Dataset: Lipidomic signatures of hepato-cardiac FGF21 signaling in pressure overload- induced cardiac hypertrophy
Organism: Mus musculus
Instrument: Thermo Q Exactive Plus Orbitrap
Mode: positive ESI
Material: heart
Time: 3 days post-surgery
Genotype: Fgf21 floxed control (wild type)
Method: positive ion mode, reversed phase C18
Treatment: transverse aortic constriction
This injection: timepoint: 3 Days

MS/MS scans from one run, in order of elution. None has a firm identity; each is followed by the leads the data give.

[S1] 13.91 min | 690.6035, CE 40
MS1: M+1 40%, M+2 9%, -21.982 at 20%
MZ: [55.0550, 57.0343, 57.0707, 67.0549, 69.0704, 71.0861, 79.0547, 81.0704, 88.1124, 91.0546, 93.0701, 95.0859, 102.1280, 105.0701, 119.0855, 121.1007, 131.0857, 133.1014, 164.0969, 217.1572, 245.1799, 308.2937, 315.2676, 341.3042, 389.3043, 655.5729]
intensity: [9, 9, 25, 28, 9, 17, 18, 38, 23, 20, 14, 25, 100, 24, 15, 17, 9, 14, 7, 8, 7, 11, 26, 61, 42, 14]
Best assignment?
Ion formula probably C43H80NO5+.
Annotated peaks: 389.3043 = C25H41O3+ | 341.3042 = C21H41O3+ | 315.2676 = C22H35O+ | 133.1014 = C10H13+ | 131.0857 = C10H11+ | 121.1007 = C9H13+ | 119.0855 = C9H11+ | 105.0701 = C8H9+ | 95.0859 = C7H11+ | 93.0701 = C7H9+ | 91.0546 = C7H7+ | 81.0704 = C6H9+ | 79.0547 = C6H7+ | 71.0861 = C5H11+ | 69.0704 = C5H9+ | 67.0549 = C5H7+ | 57.0707 = C4H9+ | 57.0343 = C3H5O+ | 55.0550 = C4H7+

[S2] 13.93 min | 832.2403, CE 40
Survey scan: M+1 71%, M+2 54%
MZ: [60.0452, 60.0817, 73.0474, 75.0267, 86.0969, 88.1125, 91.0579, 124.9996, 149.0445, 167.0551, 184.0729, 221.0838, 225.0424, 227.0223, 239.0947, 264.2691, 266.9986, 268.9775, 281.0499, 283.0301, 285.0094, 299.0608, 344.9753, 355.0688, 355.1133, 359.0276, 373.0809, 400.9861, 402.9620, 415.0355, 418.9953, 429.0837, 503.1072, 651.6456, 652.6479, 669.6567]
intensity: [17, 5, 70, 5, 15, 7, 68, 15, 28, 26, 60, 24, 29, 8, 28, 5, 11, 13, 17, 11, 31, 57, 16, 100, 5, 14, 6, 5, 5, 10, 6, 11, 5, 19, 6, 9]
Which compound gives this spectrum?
Low-mass fragments fit 88.1125 C5H14N+, 86.0969 C5H12N+, 60.0452 C2H6NO+.

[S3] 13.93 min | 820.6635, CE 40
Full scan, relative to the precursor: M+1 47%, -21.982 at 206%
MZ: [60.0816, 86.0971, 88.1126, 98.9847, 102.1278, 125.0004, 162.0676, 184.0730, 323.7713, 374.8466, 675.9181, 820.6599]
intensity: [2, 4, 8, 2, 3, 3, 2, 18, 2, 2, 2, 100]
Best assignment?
Low-mass fragments fit 102.1278 C6H16N+, 88.1126 C5H14N+, 86.0971 C5H12N+, 60.0816 C3H10N+.

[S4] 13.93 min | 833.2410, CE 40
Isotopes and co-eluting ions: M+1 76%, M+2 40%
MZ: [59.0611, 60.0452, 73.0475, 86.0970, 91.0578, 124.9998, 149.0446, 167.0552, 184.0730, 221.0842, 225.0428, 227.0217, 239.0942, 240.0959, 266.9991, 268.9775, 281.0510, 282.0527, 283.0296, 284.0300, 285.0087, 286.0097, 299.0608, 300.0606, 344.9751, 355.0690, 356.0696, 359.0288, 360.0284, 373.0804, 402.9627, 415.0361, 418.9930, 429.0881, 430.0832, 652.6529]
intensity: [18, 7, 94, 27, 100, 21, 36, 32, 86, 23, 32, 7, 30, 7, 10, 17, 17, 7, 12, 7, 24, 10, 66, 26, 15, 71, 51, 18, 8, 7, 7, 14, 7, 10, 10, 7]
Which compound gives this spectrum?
Low-mass fragments fit 86.0970 C5H12N+, 60.0452 C2H6NO+, 59.0611 C2H7N2+.

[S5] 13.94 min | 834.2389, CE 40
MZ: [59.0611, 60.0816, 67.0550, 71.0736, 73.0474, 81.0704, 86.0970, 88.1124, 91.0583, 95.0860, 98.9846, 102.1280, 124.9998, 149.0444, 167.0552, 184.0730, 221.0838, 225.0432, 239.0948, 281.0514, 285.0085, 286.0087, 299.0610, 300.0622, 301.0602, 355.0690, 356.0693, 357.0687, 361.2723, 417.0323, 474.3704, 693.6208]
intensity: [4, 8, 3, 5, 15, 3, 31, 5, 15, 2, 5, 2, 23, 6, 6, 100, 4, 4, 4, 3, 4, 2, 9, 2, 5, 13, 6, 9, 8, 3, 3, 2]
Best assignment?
Low-mass fragments fit 86.0970 C5H12N+, 60.0816 C3H10N+. The spectrum may be mixed.

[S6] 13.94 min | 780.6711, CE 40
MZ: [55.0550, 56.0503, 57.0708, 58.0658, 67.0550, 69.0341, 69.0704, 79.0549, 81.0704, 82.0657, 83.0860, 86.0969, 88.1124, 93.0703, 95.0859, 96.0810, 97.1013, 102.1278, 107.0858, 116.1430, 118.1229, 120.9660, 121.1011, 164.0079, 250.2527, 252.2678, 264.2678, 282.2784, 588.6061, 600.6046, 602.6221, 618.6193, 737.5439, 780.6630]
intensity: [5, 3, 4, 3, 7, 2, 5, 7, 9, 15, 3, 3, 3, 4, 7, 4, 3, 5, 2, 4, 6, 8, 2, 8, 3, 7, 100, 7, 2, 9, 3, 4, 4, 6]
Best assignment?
Tentatively the lipid HexCer 41:1;O2 (C47H91NO8, [M+H-H2O]+). The spectrum may be mixed.
Annotated peaks: 618.6193 = C41H80NO2+ | 282.2784 = C18H36NO+ | 264.2678 = C18H34N+ | 118.1229 = C6H16NO+ | 116.1430 = C7H18N+ | 102.1278 = C6H16N+ | 95.0859 = C7H11+ | 93.0703 = C7H9+ | 82.0657 = C5H8N+ | 81.0704 = C6H9+ | 79.0549 = C6H7+ | 69.0704 = C5H9+ | 67.0550 = C5H7+ | 57.0708 = C4H9+ | 55.0550 = C4H7+

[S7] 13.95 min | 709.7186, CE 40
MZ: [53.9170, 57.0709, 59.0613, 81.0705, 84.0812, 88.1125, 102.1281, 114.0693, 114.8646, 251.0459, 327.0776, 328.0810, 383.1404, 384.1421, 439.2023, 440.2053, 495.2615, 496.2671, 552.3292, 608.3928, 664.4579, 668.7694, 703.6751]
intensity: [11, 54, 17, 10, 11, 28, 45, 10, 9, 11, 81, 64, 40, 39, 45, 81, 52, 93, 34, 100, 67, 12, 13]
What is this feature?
Low-mass fragments fit 102.1281 C6H16N+, 88.1125 C5H14N+, 84.0812 C5H10N+, 81.0705 C6H9+, 59.0613 C2H7N2+, 57.0709 C4H9+. The spectrum may be mixed.

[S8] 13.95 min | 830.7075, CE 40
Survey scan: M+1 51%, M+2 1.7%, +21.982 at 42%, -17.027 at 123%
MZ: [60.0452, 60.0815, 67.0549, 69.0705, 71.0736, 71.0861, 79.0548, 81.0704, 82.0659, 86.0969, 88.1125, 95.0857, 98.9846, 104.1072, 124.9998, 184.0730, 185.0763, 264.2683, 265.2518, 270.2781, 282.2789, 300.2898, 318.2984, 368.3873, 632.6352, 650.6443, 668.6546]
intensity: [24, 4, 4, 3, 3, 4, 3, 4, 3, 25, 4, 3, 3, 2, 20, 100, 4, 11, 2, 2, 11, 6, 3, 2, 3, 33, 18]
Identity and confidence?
Precursor loses C6H10O5 to 668.6546, C6H12O6 to 650.6443. Low-mass fragments fit 86.0969 C5H12N+, 60.0452 C2H6NO+.

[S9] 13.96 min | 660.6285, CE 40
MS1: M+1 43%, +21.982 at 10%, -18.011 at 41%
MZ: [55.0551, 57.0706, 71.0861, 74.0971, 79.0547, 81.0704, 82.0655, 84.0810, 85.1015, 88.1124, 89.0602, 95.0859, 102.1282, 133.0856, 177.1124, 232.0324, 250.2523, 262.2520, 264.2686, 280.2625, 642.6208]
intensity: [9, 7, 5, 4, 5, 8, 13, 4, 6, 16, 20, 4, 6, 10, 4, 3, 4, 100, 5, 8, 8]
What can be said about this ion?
Ion formula probably C43H82NO3+.

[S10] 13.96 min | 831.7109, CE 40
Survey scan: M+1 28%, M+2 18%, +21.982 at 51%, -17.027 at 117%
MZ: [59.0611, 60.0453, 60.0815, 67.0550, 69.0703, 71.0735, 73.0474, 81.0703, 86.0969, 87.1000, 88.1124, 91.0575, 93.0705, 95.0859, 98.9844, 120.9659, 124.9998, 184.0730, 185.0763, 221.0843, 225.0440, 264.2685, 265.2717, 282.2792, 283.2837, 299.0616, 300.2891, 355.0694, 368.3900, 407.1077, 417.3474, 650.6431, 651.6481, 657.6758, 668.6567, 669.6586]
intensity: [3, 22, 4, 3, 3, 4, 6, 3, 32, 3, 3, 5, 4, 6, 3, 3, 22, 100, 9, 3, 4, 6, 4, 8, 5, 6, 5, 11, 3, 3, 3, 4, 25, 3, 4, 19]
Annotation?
Precursor loses C6H10O5 to 669.6586, C6H12O6 to 651.6481. Low-mass fragments fit 95.0859 C7H11+, 86.0969 C5H12N+, 60.0453 C2H6NO+.

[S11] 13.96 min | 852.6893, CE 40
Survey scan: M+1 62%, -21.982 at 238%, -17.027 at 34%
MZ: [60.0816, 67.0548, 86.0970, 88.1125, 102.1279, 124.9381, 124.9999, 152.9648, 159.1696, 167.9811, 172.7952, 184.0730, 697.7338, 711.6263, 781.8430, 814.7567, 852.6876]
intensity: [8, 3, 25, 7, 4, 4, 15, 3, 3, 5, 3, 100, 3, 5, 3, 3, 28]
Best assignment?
Low-mass fragments fit 88.1125 C5H14N+, 86.0970 C5H12N+, 60.0816 C3H10N+.

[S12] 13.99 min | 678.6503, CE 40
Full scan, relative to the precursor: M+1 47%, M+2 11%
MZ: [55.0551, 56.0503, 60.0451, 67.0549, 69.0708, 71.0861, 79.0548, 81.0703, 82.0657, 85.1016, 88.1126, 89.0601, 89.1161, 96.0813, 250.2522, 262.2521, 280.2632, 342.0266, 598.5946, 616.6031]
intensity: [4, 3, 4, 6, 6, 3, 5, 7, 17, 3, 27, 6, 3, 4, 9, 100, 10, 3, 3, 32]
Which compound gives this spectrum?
Low-mass fragments fit 89.0601 C4H9O2+, 88.1126 C5H14N+, 82.0657 C5H8N+, 81.0703 C6H9+, 79.0548 C6H7+, 69.0708 C5H9+, 67.0549 C5H7+.

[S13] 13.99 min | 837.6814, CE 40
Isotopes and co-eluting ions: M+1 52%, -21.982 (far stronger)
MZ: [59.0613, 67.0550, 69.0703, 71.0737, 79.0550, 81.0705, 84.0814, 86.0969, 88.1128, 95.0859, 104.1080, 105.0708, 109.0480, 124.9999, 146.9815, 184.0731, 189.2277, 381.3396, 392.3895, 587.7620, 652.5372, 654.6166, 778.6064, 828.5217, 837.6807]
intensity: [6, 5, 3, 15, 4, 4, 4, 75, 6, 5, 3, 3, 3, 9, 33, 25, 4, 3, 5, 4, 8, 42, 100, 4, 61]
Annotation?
C47H95N2NaO6P+; most likely C47H95N2O6P as [M+Na]+. No structure assigned. Likely class: Sphingolipids.
Annotated peaks: 837.6807 = C47H95N2NaO6P+ precursor | 778.6064 = C44H86NNaO6P+ | 95.0859 = C7H11+ | 88.1128 = C5H14N+ | 86.0969 = C5H12N+ | 84.0814 = C5H10N+ | 81.0705 = C6H9+ | 79.0550 = C6H7+ | 67.0550 = C5H7+ | 59.0613 = C2H7N2+

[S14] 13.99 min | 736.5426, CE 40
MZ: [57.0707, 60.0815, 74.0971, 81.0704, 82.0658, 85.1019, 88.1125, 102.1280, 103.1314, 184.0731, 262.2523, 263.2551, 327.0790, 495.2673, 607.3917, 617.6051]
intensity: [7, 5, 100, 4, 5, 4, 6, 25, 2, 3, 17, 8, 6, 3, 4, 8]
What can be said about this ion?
Low-mass fragments fit 102.1280 C6H16N+, 88.1125 C5H14N+, 74.0971 C4H12N+, 57.0707 C4H9+. The spectrum may be mixed.

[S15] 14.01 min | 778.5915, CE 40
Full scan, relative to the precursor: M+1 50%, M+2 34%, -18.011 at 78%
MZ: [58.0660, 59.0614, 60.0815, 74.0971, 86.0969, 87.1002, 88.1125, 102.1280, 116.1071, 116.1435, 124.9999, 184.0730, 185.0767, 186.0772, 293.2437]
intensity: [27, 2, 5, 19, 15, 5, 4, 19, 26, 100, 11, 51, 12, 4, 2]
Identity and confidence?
Low-mass fragments fit 116.1435 C7H18N+, 102.1280 C6H16N+, 86.0969 C5H12N+, 74.0971 C4H12N+, 60.0815 C3H10N+, 58.0660 C3H8N+.

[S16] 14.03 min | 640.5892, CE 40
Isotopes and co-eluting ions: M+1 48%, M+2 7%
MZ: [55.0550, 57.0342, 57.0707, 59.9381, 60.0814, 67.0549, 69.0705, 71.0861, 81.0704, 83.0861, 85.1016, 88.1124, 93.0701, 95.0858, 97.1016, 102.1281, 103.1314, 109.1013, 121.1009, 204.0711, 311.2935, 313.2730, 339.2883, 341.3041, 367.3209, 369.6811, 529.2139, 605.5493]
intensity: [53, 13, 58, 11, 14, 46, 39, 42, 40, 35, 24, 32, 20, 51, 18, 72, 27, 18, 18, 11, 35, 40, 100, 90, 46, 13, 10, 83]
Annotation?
Ion formula C39H78NO5+; adduct and structure open. Likely class: Glycerolipids.
Annotated peaks: 605.5493 = C39H73O4+ | 367.3209 = C23H43O3+ | 341.3041 = C21H41O3+ | 313.2730 = C19H37O3+ | 121.1009 = C9H13+ | 109.1013 = C8H13+ | 97.1016 = C7H13+ | 95.0858 = C7H11+ | 93.0701 = C7H9+ | 85.1016 = C6H13+ | 83.0861 = C6H11+ | 81.0704 = C6H9+ | 71.0861 = C5H11+ | 69.0705 = C5H9+ | 67.0549 = C5H7+ | 57.0707 = C4H9+ | 57.0342 = C3H5O+ | 55.0550 = C4H7+
